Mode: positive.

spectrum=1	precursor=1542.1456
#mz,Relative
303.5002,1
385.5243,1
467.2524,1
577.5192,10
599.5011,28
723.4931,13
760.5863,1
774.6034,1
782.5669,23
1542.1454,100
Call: Composition C84H164N2NaO16P2+; not identified further. This ion alone may not settle the call. Energy setting: 30.

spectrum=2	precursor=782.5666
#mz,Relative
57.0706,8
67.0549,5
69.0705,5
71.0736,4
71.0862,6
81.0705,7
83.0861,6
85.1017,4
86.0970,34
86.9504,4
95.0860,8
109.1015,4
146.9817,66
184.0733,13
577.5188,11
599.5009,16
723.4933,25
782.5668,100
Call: Tentative composition C42H82NNaO8P+. Likely class: Glycerophospholipids. Energy setting: 30.
Annotated peaks: 782.5668: C42H82NNaO8P+ (precursor); 577.5188: C35H70NaO4+; 146.9817: C2H5NaO4P+; 109.1015: C8H13+; 95.0860: C7H11+; 86.0970: C5H12N+; 85.1017: C6H13+; 83.0861: C6H11+; 81.0705: C6H9+; 71.0862: C5H11+; 69.0705: C5H9+; 67.0549: C5H7+; 57.0706: C4H9+

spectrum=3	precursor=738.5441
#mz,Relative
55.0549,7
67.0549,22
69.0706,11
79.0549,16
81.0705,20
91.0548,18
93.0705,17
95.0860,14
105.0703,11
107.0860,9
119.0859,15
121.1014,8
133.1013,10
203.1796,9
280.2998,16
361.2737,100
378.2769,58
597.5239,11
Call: Composition C42H77NO7P+; not identified further. Likely class: Glycerophospholipids. Energy setting: 30.
Annotated peaks: 378.2769: C23H38O4+•; 203.1796: C15H23+; 133.1013: C10H13+; 121.1014: C9H13+; 119.0859: C9H11+; 107.0860: C8H11+; 105.0703: C8H9+; 95.0860: C7H11+; 93.0705: C7H9+; 91.0548: C7H7+; 81.0705: C6H9+; 79.0549: C6H7+; 69.0706: C5H9+; 67.0549: C5H7+; 55.0549: C4H7+

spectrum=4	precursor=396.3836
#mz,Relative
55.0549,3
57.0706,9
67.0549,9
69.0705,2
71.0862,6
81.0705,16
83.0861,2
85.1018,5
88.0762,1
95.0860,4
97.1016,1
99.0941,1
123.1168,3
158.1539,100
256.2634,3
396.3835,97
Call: [M+H]+ of C25H49NO2; a weak lead is N-octyl-5-oxoheptadecanamide, CCCCCCCCCCCCC(=O)CCCC(=O)NCCCCCCCC or something close to it. Energy setting: 30.
Annotated peaks: 396.3835: C25H50NO2+ (precursor); 158.1539: C9H20NO+; 85.1018: C6H13+; 81.0705: C6H9+; 71.0862: C5H11+; 67.0549: C5H7+; 57.0706: C4H9+

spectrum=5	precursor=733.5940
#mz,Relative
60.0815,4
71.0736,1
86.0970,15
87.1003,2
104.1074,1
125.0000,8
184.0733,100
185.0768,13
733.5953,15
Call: Lipid PC O-33:1 (C41H82NO7P, [M+H]+); chains and positions are not fixed. The selected precursor is its M+1 isotope peak. Energy setting: 30.

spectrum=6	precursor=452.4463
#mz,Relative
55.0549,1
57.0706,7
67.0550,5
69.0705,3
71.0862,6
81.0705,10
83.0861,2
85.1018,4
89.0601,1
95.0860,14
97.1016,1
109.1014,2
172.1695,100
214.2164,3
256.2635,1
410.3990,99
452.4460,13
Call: Tentative composition C29H58NO2+. Energy setting: 30.
Annotated peaks: 452.4460: C29H58NO2+ (precursor); 172.1695: C10H22NO+; 95.0860: C7H11+; 81.0705: C6H9+; 71.0862: C5H11+; 67.0550: C5H7+; 57.0706: C4H9+

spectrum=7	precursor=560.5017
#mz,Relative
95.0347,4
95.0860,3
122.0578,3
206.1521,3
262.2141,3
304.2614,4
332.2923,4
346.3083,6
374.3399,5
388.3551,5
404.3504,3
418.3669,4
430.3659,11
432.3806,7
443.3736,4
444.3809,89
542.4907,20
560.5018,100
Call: Tentative composition C34H67NNaO3+. Energy setting: 30.

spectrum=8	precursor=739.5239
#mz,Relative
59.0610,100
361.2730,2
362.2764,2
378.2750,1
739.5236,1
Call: Tentative composition C44H71N2O7+. This ion alone may not settle the call. Energy setting: 30.
Annotated peaks: 739.5236: C44H71N2O7+ (precursor); 59.0610: C2H7N2+

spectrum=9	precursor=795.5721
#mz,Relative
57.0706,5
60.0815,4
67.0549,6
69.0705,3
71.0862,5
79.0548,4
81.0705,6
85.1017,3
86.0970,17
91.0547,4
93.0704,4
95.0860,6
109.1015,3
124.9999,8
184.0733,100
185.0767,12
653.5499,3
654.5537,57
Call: Tentative composition C45H81NO8P+. The selected precursor is its M+1 isotope peak. Energy setting: 30.

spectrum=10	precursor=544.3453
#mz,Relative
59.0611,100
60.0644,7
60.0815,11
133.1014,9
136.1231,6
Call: Fragments with one fitting formula: 133.1014 C10H13+, 60.0815 C3H10N+, 59.0611 C2H7N2+. No formula scored well. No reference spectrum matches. Energy setting: 30.

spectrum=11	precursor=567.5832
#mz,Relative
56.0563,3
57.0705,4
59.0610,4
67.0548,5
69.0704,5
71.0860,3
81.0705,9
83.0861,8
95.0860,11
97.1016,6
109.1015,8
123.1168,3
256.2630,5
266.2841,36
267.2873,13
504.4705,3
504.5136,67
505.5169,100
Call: Fragments with one fitting formula: 109.1015 C8H13+, 97.1016 C7H13+, 95.0860 C7H11+, 83.0861 C6H11+, 81.0705 C6H9+. No formula scored well. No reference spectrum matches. Energy setting: 30.

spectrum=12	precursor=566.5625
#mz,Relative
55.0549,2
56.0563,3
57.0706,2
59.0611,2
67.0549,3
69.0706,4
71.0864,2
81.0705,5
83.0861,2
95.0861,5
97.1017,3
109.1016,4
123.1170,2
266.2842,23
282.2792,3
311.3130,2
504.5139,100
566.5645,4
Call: Fragments with one fitting formula: 95.0861 C7H11+, 81.0705 C6H9+. No formula scored well. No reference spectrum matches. Energy setting: 30.

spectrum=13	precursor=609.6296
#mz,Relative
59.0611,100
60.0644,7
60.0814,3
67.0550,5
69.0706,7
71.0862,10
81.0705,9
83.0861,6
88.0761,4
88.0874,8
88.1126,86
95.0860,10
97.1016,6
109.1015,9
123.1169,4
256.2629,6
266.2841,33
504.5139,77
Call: Fragments with one fitting formula: 109.1015 C8H13+, 97.1016 C7H13+, 95.0860 C7H11+, 88.1126 C5H14N+, 88.0874 C3H10N3+, 83.0861 C6H11+, 81.0705 C6H9+, 71.0862 C5H11+, 69.0706 C5H9+, 59.0611 C2H7N2+. No formula scored well. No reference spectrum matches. Energy setting: 30.

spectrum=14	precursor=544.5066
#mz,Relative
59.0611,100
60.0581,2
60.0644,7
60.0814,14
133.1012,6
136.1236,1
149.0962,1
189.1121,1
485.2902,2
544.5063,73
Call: Fragments with one fitting formula: 133.1012 C10H13+, 60.0814 C3H10N+, 59.0611 C2H7N2+. No formula scored well. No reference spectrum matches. Energy setting: 30.

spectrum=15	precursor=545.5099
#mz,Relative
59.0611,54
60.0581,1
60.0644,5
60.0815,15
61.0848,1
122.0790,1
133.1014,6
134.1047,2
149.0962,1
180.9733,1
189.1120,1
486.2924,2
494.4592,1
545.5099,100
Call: Fragments with one fitting formula: 133.1014 C10H13+, 60.0815 C3H10N+, 59.0611 C2H7N2+. No formula scored well. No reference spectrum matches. Energy setting: 30.

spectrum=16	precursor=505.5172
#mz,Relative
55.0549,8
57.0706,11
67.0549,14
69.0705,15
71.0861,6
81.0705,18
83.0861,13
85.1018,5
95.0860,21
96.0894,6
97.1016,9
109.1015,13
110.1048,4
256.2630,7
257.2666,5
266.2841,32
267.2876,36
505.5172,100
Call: Composition C34H66NO+; not identified further. The selected precursor is its M+1 isotope peak. Energy setting: 30.

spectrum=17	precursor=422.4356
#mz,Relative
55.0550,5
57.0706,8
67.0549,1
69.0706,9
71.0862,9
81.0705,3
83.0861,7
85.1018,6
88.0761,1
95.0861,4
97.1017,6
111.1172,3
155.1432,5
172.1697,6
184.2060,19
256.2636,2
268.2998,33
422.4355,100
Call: C28H56NO+; most likely C28H55NO as [M+H]+. No structure assigned. Energy setting: 30.
Annotated peaks: 422.4355: C28H56NO+ (precursor); 256.2636: C16H34NO+ loss of C12H22; 184.2060: C12H26N+; 172.1697: C10H22NO+; 155.1432: C10H19O+; 111.1172: C8H15+; 97.1017: C7H13+; 95.0861: C7H11+; 85.1018: C6H13+; 83.0861: C6H11+; 81.0705: C6H9+; 71.0862: C5H11+; 69.0706: C5H9+; 57.0706: C4H9+; 55.0550: C4H7+

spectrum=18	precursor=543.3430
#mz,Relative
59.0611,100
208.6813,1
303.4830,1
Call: Composition C31H47N2O6+; not identified further. This ion alone may not settle the call. Energy setting: 30.
Annotated peaks: 59.0611: C2H7N2+

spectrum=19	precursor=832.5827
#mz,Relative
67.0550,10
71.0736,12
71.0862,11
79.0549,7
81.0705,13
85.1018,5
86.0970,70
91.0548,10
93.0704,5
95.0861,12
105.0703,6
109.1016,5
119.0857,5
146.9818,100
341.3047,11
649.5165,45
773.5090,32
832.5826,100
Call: C46H84NNaO8P+; most likely C46H84NO8P as [M+Na]+. No structure assigned. Energy setting: 30.
Annotated peaks: 832.5826: C46H84NNaO8P+ (precursor); 146.9818: C2H5NaO4P+; 119.0857: C9H11+; 109.1016: C8H13+; 105.0703: C8H9+; 95.0861: C7H11+; 93.0704: C7H9+; 91.0548: C7H7+; 86.0970: C5H12N+; 85.1018: C6H13+; 81.0705: C6H9+; 79.0549: C6H7+; 71.0862: C5H11+; 67.0550: C5H7+

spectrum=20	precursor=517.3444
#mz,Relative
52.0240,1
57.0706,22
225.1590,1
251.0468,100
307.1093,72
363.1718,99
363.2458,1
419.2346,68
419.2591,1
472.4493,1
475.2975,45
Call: Tentative composition C31H50O4P+. Energy setting: 30.

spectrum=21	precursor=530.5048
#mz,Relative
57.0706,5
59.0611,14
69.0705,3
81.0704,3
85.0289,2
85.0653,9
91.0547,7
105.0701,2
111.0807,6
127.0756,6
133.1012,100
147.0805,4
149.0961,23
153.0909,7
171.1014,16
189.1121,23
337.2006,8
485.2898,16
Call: Fragments with one fitting formula: 133.1012 C10H13+, 127.0756 C7H11O2+, 111.0807 C7H11O+, 91.0547 C7H7+, 85.0653 C5H9O+, 59.0611 C2H7N2+. No formula scored well. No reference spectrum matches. Energy setting: 30.

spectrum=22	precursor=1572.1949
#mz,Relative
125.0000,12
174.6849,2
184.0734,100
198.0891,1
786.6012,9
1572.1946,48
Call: Tentatively the lipid PC 36:2 (C44H84NO8P, [2M+H]+). This ion alone may not settle the call. Energy setting: 30.
Annotated peaks: 1572.1946: C88H169N2O16P2+ (precursor); 184.0734: C5H15NO4P+; 125.0000: C2H6O4P+

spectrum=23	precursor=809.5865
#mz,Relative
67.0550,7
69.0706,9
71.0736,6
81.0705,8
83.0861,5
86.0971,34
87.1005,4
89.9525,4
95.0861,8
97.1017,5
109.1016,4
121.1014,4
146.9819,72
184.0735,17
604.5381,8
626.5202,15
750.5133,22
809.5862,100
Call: Tentatively the lipid PC 36:2 (C44H84NO8P, [M+Na]+). The selected precursor is its M+1 isotope peak. Energy setting: 30.

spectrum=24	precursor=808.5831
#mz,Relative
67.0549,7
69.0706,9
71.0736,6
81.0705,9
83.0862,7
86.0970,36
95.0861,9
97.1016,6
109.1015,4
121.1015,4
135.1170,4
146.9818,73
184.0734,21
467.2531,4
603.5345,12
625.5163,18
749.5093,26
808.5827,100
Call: Tentative composition C44H84NNaO8P+. Likely class: Glycerophospholipids. Energy setting: 30.
Annotated peaks: 808.5827: C44H84NNaO8P+ (precursor); 603.5345: C37H72NaO4+; 146.9818: C2H5NaO4P+; 135.1170: C10H15+; 121.1015: C9H13+; 109.1015: C8H13+; 97.1016: C7H13+; 95.0861: C7H11+; 86.0970: C5H12N+; 83.0862: C6H11+; 81.0705: C6H9+; 69.0706: C5H9+; 67.0549: C5H7+

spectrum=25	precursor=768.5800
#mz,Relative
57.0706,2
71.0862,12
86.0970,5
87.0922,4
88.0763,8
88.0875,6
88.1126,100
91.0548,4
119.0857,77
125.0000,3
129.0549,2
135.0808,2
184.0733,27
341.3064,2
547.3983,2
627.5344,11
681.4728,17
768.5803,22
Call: Fragments with one fitting formula: 119.0857 C9H11+, 88.1126 C5H14N+, 88.0875 C3H10N3+, 88.0763 C4H10NO+, 86.0970 C5H12N+, 71.0862 C5H11+. No formula scored well. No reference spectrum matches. Energy setting: 30.
